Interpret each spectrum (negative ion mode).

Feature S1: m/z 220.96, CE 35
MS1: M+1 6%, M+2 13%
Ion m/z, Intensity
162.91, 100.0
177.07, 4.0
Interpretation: Best ion formula, uncertain: C8H5Cl2O3-. The selected precursor is its M+2 isotope peak. RT = 29.0 min

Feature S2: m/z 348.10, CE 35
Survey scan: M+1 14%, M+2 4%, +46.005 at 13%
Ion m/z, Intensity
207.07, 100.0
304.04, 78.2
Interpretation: Tentatively Ampicillin, CC1(C)SC2C(NC(=O)C(N)c3ccccc3)C(=O)N2C1C(=O)O or a related isomer (C16H19N3O4S, [M-H]-). RT = 29.0 min.
Structure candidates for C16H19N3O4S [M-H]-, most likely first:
  0.32 Ampicillin, CC1(C)SC2C(NC(=O)C(N)c3ccccc3)C(=O)N2C1C(=O)O
  0.05 Penicillin T, CC1(C)SC2C(NC(=O)Cc3ccc(N)cc3)C(=O)N2C1C(=O)O
  0.63 something else

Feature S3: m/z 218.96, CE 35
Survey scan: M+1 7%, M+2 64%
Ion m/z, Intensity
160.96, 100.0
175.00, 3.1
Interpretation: [M-H]- of C8H6Cl2O3, probably 2,4-Dichlorophenoxyacetic acid, O=C(O)COc1ccc(Cl)cc1Cl. This scan alone may not settle the call. RT = 29.0 min.
Structure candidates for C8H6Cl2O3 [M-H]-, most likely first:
  0.73 2,4-Dichlorophenoxyacetic acid, O=C(O)COc1ccc(Cl)cc1Cl
  0.03 3,4-dichlorophenoxyacetic acid, O=C(O)COc1ccc(Cl)c(Cl)c1
  0.24 something else

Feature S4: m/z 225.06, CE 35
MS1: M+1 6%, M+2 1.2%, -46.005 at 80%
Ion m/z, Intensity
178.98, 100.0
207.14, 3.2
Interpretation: Best ion formula, uncertain: C7H13O8-. This scan alone may not settle the call. RT = 29.0 min

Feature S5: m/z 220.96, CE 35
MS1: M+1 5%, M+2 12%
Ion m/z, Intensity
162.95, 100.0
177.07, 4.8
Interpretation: The ion is C8H5Cl2O3-. The selected precursor is its M+2 isotope peak. RT = 29.0 min

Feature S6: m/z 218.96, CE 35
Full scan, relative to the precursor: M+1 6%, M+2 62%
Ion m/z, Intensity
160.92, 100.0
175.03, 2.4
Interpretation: Best ion formula, uncertain: C8H5Cl2O3-. This scan alone may not settle the call. RT = 29.0 min

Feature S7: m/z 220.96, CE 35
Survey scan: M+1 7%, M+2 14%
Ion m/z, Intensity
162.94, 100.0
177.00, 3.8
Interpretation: Best ion formula, uncertain: C8H5Cl2O3-. The selected precursor is its M+2 isotope peak. RT = 29.0 min

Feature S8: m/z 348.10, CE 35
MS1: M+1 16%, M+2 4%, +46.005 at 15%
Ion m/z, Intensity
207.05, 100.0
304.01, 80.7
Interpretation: Tentatively Ampicillin, CC1(C)SC2C(NC(=O)C(N)c3ccccc3)C(=O)N2C1C(=O)O or a related isomer (C16H19N3O4S, [M-H]-). This scan alone may not settle the call. RT = 29.0 min.
Structure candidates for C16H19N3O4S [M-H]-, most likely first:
  0.68 Ampicillin, CC1(C)SC2C(NC(=O)C(N)c3ccccc3)C(=O)N2C1C(=O)O
  0.03 Penicillin T, CC1(C)SC2C(NC(=O)Cc3ccc(N)cc3)C(=O)N2C1C(=O)O
  0.29 something else

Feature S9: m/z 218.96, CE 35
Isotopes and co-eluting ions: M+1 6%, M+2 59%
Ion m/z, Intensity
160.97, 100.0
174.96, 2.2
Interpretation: Best ion formula, uncertain: C8H5Cl2O3-. RT = 29.0 min

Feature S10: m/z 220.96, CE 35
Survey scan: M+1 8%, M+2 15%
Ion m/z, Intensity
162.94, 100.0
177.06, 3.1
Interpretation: Best ion formula, uncertain: C8H5Cl2O3-. The selected precursor is its M+2 isotope peak. RT = 29.0 min

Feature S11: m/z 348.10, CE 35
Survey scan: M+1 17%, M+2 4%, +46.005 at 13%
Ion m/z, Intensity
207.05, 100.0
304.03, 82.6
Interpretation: Tentatively Ampicillin, CC1(C)SC2C(NC(=O)C(N)c3ccccc3)C(=O)N2C1C(=O)O or a related isomer (C16H19N3O4S, [M-H]-). This scan alone may not settle the call. RT = 29.1 min.
Structure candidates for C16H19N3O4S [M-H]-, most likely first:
  0.68 Ampicillin, CC1(C)SC2C(NC(=O)C(N)c3ccccc3)C(=O)N2C1C(=O)O
  0.03 Penicillin T, CC1(C)SC2C(NC(=O)Cc3ccc(N)cc3)C(=O)N2C1C(=O)O
  0.29 something else

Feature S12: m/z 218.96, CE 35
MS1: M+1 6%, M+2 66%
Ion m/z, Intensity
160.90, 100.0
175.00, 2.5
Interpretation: Best ion formula, uncertain: C8H5Cl2O3-. This scan alone may not settle the call. RT = 29.1 min

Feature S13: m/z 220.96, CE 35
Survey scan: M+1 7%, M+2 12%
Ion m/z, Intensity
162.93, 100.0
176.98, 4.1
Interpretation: The ion is C8H5Cl2O3-. The selected precursor is its M+2 isotope peak. RT = 29.1 min

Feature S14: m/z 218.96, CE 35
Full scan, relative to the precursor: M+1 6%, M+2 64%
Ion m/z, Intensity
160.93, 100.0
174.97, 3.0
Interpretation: C8H5Cl2O3-; most likely C8H6Cl2O3 as [M-H]-. No structure assigned. RT = 29.1 min

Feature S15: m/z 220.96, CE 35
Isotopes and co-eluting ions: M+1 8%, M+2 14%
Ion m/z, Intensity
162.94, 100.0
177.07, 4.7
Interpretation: Best ion formula, uncertain: C8H5Cl2O3-. The selected precursor is its M+2 isotope peak. RT = 29.1 min

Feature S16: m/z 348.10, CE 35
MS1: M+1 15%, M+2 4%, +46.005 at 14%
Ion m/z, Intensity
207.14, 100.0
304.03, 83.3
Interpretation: Best ion formula, uncertain: C16H18N3O4S-. This scan alone may not settle the call. RT = 29.1 min

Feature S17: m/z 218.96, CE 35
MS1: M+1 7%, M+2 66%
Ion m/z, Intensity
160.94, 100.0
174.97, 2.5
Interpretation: The ion is C8H5Cl2O3-. This scan alone may not settle the call. RT = 29.1 min

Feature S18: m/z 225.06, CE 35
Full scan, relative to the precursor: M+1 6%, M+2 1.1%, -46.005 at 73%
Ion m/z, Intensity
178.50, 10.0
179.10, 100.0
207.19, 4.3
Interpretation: Best ion formula, uncertain: C7H13O8-. This scan alone may not settle the call. RT = 29.1 min

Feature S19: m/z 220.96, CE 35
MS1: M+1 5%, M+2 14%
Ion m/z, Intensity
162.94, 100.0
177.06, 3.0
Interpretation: Best ion formula, uncertain: C8H5Cl2O3-. The selected precursor is its M+2 isotope peak. RT = 29.1 min

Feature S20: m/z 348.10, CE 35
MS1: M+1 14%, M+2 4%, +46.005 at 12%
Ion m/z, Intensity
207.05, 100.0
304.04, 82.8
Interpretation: Tentatively Ampicillin, CC1(C)SC2C(NC(=O)C(N)c3ccccc3)C(=O)N2C1C(=O)O or a related isomer (C16H19N3O4S, [M-H]-). This scan alone may not settle the call. RT = 29.1 min.
Structure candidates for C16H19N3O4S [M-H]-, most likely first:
  0.68 Ampicillin, CC1(C)SC2C(NC(=O)C(N)c3ccccc3)C(=O)N2C1C(=O)O
  0.03 Penicillin T, CC1(C)SC2C(NC(=O)Cc3ccc(N)cc3)C(=O)N2C1C(=O)O
  0.29 something else

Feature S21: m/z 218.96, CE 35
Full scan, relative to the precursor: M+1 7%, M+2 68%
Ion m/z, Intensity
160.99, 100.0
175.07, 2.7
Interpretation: Best ion formula, uncertain: C8H5Cl2O3-. RT = 29.2 min

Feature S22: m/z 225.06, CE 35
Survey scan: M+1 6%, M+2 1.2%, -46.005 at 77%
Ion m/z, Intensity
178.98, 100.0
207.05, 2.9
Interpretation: Best ion formula, uncertain: C7H13O8-. This scan alone may not settle the call. RT = 29.2 min

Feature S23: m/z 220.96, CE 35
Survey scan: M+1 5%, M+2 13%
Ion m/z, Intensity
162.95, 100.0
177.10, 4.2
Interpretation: The ion is C8H5Cl2O3-. The selected precursor is its M+2 isotope peak. RT = 29.2 min

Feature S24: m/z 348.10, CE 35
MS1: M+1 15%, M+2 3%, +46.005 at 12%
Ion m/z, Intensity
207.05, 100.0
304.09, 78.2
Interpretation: Tentatively Ampicillin, CC1(C)SC2C(NC(=O)C(N)c3ccccc3)C(=O)N2C1C(=O)O or a related isomer (C16H19N3O4S, [M-H]-). This scan alone may not settle the call. RT = 29.2 min.
Structure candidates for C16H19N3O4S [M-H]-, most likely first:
  0.68 Ampicillin, CC1(C)SC2C(NC(=O)C(N)c3ccccc3)C(=O)N2C1C(=O)O
  0.03 Penicillin T, CC1(C)SC2C(NC(=O)Cc3ccc(N)cc3)C(=O)N2C1C(=O)O
  0.29 something else

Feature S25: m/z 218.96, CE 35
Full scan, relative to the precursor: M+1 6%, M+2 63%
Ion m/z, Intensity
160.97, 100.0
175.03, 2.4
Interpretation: Best ion formula, uncertain: C8H5Cl2O3-. RT = 29.2 min

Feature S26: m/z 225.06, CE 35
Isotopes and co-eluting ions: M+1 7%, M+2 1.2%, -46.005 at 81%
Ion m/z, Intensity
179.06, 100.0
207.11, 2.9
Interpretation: Best ion formula, uncertain: C7H13O8-. This scan alone may not settle the call. RT = 29.2 min

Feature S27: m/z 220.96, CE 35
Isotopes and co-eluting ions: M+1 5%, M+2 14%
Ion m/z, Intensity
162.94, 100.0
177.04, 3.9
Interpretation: Best ion formula, uncertain: C8H5Cl2O3-. The selected precursor is its M+2 isotope peak. RT = 29.2 min

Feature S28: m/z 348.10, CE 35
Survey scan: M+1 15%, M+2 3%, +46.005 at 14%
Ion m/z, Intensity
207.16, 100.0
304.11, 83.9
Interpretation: Best ion formula, uncertain: C16H18N3O4S-. This scan alone may not settle the call. RT = 29.2 min

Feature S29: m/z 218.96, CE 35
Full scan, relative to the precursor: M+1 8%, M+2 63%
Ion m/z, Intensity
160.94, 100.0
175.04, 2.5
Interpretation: Best ion formula, uncertain: C8H5Cl2O3-. RT = 29.2 min

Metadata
Listed for the study as a whole: Jatropha curcas, blank sample
Mass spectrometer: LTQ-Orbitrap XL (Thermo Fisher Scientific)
This injection: isolate: KDRI2022_SE15_JC0004; tissue: fruit; organism: Jatropha curcas; dev stage: stage 4
Project: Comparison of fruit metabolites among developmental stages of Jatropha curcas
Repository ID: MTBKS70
